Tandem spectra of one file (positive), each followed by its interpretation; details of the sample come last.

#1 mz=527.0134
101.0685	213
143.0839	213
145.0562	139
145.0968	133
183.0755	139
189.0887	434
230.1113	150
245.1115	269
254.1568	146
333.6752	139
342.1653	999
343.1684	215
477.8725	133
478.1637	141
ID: No annotation. Observed at 2.9 min.

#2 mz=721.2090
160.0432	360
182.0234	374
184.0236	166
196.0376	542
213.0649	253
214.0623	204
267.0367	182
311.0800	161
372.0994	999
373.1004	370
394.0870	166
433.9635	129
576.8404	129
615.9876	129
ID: Ion formula probably C32H38N6NaO8S2+. Class: Peptidomimetics. Confidence 0.75. Observed at 3.1 min.

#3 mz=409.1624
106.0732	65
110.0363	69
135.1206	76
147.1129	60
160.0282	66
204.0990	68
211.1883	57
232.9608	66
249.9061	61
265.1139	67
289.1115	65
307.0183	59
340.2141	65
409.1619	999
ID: Ion formula probably C22H26NaO6+. A better scan would help confirm this. Observed at 5.7 min.

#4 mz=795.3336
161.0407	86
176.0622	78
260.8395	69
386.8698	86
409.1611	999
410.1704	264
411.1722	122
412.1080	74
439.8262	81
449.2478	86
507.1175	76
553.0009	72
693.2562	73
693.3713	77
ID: Ion C44H52NaO12+, likely [2M+Na]+ of C22H26O6; structure open. This ion alone may not settle the call. Confidence 0.71. Observed at 5.7 min.
Fragment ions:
- 161.0407 = C4H10NaO5+

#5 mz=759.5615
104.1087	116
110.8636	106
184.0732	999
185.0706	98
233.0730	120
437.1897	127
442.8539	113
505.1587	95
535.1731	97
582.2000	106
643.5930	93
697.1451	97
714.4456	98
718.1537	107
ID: Ion formula probably C41H80N2O8P+. Observed at 6.3 min.

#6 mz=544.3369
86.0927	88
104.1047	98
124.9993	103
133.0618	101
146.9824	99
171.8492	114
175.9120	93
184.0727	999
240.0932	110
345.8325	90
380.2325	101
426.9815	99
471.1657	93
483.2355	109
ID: Tentatively the lipid LPC 20:4 (C28H50NO7P, [M+H]+). Confidence 0.65. Observed at 6.5 min.
Fragment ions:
- 124.9993 = C2H6O4P+
- 146.9824 = C4H4O4P+
- 380.2325 = C21H35NO3P+ (loss of C7H16O4)

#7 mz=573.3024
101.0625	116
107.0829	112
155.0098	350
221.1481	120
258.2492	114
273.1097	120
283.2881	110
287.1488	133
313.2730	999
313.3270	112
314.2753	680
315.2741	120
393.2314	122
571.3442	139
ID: Likely the lipid LPI 16:0 (C25H49O12P, [M+H]+). Observed at 6.5 min.

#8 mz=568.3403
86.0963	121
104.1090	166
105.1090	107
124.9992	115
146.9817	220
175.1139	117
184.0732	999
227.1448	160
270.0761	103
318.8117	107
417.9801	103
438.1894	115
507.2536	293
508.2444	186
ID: Tentatively the lipid LPC 22:6 (C30H50NO7P, [M+H]+). Observed at 6.6 min.

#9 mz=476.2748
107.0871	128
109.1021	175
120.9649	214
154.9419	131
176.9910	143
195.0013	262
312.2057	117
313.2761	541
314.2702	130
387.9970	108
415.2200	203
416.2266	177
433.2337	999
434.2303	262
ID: Tentatively the lipid LPE 16:0 (C21H44NO7P, [M+Na]+). Confidence 0.62. Observed at 6.7 min.
Fragment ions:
- 109.1021 = C8H13+
- 176.9910 = C3H7NaO5P+
- 195.0013 = C3H9NaO6P+
- 314.2702 = C18H36NO3+ (loss of C3H8NaO4P)
- 415.2200 = C19H37NaO6P+ (loss of C2H7NO)
- 433.2337 = C19H39NaO7P+ (loss of C2H5N)

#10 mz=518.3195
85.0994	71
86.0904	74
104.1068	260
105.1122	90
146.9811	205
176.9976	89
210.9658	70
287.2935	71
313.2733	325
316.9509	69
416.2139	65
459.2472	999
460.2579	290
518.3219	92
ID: Tentatively the lipid LPC 16:0 (C24H50NO7P, [M+Na]+). Confidence 0.65. Observed at 6.7 min.
Fragment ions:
- 104.1068 = C5H14NO+
- 146.9811 = C2H5NaO4P+
- 287.2935 = C18H39O2+
- 313.2733 = C19H37O3+
- 416.2139 = C18H36NNaO6P+ (loss of C6H14O)
- 459.2472 = C21H41NaO7P+ (loss of C3H9N)
- 518.3219 = precursor

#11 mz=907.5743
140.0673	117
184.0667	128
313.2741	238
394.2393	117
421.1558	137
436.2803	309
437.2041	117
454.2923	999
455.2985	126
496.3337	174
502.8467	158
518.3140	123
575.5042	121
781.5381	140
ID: Ion formula probably C42H89N2O14P2+. A better scan would help confirm this. Confidence 0.79. Observed at 6.7 min.

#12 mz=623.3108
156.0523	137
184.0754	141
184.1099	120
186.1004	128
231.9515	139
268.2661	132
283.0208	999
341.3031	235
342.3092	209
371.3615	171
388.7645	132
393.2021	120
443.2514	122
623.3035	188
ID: Ion formula probably C27H53NaO12P+. A better scan would help confirm this. Confidence 0.70. Observed at 7.0 min.
Fragment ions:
- 341.3031 = C21H41O3+
- 443.2514 = C21H41NaO6P+ (loss of C6H12O6)

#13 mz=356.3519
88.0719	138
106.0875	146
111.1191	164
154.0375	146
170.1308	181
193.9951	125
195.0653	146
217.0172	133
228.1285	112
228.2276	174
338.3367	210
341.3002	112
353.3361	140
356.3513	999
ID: Ion formula probably C22H46NO2+. Much of the strong signal is not assigned to this ion. Observed at 7.1 min.

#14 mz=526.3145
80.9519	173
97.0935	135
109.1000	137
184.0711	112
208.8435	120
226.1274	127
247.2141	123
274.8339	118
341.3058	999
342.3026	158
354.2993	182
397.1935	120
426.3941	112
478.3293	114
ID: Tentatively the lipid LPS 18:0 (C24H48NO9P, [M+H]+). Confidence 0.58. Observed at 7.1 min.
Fragment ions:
- 109.1000 = C8H13+
- 226.1274 = C8H20NO6+
- 341.3058 = C21H41O3+ (loss of C3H8NO6P)
- 354.2993 = C21H40NO3+ (loss of C3H9O6P)

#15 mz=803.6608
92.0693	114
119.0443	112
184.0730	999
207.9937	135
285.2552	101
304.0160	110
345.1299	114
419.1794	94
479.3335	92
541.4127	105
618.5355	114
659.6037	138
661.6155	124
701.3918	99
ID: Ion formula probably C45H92N2O7P+. Observed at 7.2 min.
Fragment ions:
- 92.0693 = C3H10NO2+
- 119.0443 = C3H7N2O3+

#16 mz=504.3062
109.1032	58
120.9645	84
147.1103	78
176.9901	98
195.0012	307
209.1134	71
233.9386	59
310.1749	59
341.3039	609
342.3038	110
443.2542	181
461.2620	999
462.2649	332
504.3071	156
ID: Tentatively the lipid LPE 18:0 (C23H48NO7P, [M+Na]+). Confidence 0.61. Observed at 7.4 min.
Fragment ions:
- 195.0012 = C3H9NaO6P+
- 209.1134 = C10H18NaO3+
- 310.1749 = C13H29NO5P+ (loss of C10H19NaO2)
- 341.3039 = C21H41O3+ (loss of C2H7NNaO4P)
- 443.2542 = C21H41NaO6P+ (loss of C2H7NO)
- 461.2620 = C21H43NaO7P+ (loss of C2H5N)
- 504.3071 = precursor

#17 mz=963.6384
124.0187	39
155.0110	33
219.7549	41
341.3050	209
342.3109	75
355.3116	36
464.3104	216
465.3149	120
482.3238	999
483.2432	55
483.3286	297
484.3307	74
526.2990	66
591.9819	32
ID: Ion formula probably C46H97N2O14P2+. A better scan would help confirm this. Confidence 0.70. Observed at 7.4 min.

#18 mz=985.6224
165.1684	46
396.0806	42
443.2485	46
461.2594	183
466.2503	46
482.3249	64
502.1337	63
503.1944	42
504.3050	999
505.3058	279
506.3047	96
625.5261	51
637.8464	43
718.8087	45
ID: Likely the lipid LPE 18:0 (C23H48NO7P, [2M+Na]+). This ion alone may not settle the call. Confidence 0.72. Observed at 7.4 min.

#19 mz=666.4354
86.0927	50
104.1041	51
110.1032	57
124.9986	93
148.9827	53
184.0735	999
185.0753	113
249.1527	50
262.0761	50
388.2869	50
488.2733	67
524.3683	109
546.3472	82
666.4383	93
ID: Ion C33H65NO10P+, likely [M+H]+ of C33H64NO10P; structure open. Class: Glycerophospholipids. Confidence 0.75. Observed at 7.4 min.
Fragment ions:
- 124.9986 = C2H6O4P+
- 524.3683 = C26H55NO7P+ (loss of C7H10O3)
- 666.4383 = precursor

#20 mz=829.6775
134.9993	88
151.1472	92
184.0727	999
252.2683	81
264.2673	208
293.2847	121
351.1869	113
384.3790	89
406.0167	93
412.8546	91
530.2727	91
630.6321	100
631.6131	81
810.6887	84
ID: Ion formula probably C47H94N2O7P+. Observed at 7.5 min.
Fragment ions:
- 151.1472 = C11H19+
- 252.2683 = C17H34N+
- 264.2673 = C18H34N+
- 293.2847 = C20H37O+
- 384.3790 = C24H50NO2+

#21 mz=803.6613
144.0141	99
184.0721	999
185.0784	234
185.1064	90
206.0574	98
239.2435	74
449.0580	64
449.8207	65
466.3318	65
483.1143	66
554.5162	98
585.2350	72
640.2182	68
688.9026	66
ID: Ion formula C45H92N2O7P+; adduct and structure open. A better scan would help confirm this. Confidence 0.95. Observed at 7.5 min.
Fragment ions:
- 185.1064 = C12H13N2+
- 206.0574 = C7H13NO4P+

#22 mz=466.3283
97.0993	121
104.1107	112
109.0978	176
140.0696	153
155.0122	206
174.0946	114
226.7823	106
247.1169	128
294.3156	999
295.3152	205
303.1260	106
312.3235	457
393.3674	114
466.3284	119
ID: Likely the lipid LPE O-18:1 (C23H48NO6P, [M+H]+). Confidence 0.75. Observed at 7.6 min.
Fragment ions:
- 140.0696 = C7H10NO2+
- 294.3156 = C20H40N+ (loss of C3H9O6P)
- 312.3235 = C20H42NO+ (loss of C3H7O5P)

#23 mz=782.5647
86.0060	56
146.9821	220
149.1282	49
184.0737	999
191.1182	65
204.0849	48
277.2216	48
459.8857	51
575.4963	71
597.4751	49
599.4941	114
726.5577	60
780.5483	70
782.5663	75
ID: Likely the lipid PC 36:4 (C44H80NO8P, [M+H]+). Confidence 0.77. Observed at 7.7 min.
Fragment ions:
- 204.0849 = C8H14NO5+
- 782.5663 = precursor

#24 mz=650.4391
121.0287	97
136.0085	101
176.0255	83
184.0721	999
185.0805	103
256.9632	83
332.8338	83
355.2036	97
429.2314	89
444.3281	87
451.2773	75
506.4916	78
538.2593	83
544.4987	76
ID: Likely the lipid PC 25:1;O (C33H64NO9P, [M+H]+). Confidence 0.75. Observed at 7.8 min.
Fragment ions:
- 121.0287 = C7H5O2+
- 185.0805 = C9H13O4+
- 444.3281 = C24H46NO6+
- 451.2773 = C22H44O7P+ (loss of C11H21NO2)

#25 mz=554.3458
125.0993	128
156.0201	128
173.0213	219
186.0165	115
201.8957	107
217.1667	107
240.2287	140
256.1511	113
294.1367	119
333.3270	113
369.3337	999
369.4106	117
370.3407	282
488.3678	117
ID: Ion formula probably C26H53NO9P+. Class: Glycerophospholipids. Confidence 0.61. Observed at 8.0 min.
Fragment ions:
- 369.3337 = C23H45O3+ (loss of C3H8NO6P)
- 369.4106 = C25H53O+ (loss of CNO8P)

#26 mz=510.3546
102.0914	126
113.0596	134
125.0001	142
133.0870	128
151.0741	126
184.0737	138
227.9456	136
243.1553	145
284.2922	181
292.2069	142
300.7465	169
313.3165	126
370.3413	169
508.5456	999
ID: Ion formula C25H53NO7P+; adduct and structure open. A better scan would help confirm this. Observed at 8.0 min.

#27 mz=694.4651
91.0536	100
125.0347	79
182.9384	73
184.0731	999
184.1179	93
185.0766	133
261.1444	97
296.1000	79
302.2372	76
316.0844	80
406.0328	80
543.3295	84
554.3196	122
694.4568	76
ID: Ion formula probably C35H69NO10P+. Confidence 0.63. Observed at 8.1 min.
Ranked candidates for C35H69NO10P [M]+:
- CCCCCCCCCCCC(=O)OC1C(COP(=O)(O)OCC[N+](C)(C)C)OC(OC)C1OC(=O)CCCCCCCCCCC, p=0.15
- none of these, p=0.85
Fragment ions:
- 91.0536 = C7H7+
- 125.0347 = C3H10O3P+
- 543.3295 = C25H52O10P+ (loss of C10H17N)
- 694.4568 = precursor

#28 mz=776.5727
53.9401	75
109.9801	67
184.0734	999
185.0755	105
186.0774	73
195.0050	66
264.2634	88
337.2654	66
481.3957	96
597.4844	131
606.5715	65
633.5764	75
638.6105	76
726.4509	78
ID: Ion C42H83NO9P+, likely [M+H]+ of C42H82NO9P; structure open. A better scan would help confirm this. Confidence 0.76. Observed at 8.2 min.
Fragment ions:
- 195.0050 = C5H8O6P+
- 481.3957 = C26H58O5P+

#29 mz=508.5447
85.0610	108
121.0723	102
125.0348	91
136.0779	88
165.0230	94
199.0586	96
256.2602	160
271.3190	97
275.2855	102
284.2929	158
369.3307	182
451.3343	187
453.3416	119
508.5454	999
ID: Ion formula probably C34H70NO+. Observed at 8.2 min.

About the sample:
Source given for the study: Homo sapiens
Acquired on: maXis
Preparation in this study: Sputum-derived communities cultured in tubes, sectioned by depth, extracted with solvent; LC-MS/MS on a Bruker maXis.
Material: sputum culture section
Treatment: tobramycin
Title: 3D WinCF Tubes
Tags: cystic fibrosis
